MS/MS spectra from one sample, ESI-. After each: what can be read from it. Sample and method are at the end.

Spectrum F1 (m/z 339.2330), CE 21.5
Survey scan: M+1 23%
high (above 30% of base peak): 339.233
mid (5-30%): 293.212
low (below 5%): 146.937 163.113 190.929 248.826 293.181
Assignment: Ion formula C23H31O2-; adduct and structure open. This scan alone may not settle the call. It comes off at 4.1 min.

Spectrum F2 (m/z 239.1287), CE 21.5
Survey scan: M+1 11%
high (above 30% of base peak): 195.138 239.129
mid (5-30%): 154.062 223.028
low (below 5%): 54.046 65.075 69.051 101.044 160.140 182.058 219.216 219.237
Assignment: Likely formula C13H20O4 ([M-H]-, ion C13H19O4-). This scan alone may not settle the call. It comes off at 4.1 min.
Peak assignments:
- m/z 239.129 C13H19O4- (precursor)
- m/z 195.138 C12H19O2- (CO2 lost)

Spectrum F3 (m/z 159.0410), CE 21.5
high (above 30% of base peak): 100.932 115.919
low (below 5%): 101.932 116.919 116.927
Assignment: Reads as inorganic or metal-containing ion. The spectrum may be mixed. It comes off at 4.1 min.

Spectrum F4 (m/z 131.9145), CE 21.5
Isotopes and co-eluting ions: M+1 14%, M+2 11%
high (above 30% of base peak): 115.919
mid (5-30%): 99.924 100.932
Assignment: Reads as inorganic or metal-containing ion. This scan alone may not settle the call. It comes off at 4.2 min.

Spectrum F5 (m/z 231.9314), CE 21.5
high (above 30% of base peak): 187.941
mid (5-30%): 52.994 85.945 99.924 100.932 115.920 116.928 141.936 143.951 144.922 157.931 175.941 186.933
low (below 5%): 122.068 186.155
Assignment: Reads as inorganic or metal-containing ion. It comes off at 4.2 min.

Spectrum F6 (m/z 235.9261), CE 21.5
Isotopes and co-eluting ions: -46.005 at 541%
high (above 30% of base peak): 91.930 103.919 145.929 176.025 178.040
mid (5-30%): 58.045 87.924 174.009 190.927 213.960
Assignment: Reads as inorganic or metal-containing ion. It comes off at 4.2 min.

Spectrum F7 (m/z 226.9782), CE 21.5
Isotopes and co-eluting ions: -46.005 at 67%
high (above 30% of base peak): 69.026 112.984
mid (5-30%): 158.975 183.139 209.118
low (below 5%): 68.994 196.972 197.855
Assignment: Reads as inorganic or metal-containing ion. This scan alone may not settle the call. It comes off at 4.2 min.

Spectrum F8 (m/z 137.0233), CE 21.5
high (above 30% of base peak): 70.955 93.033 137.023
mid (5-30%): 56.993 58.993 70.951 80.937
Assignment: Reads as inorganic or metal-containing ion. This scan alone may not settle the call. The spectrum may be mixed. It comes off at 4.2 min.

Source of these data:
Sample origin: Solanum lycopersicum
Acquired on: Thermo Q Exactive Plus Orbitrap
Run details: treatment: hypoxia (48 h waterlogging); material: roots; strain: Moneymaker; method: C30 reversed phase, negative mode; extract: isopropanol/chloroform/methanol lipid extraction
Data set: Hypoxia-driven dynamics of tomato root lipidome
